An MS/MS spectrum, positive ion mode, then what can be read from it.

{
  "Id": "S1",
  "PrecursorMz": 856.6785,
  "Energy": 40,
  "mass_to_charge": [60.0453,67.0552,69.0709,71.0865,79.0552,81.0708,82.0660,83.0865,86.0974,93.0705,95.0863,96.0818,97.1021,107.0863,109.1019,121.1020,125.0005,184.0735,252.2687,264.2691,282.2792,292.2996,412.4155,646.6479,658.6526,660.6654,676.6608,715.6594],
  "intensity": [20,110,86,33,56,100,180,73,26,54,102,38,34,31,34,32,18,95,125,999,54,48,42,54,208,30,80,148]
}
The ion is C49H95NO8P+. A better scan would help confirm this. The spectrum may be mixed. Eluted at 497 s.

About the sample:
Sample origin: Homo sapiens; Rickettsia parkeri
Acquired on: Thermo Q Exactive HF hybrid Orbitrap
Sample metadata: strain: A549; time: 4 days; treatment: Rickettsia parkeri infection; material: A549 cells
Title: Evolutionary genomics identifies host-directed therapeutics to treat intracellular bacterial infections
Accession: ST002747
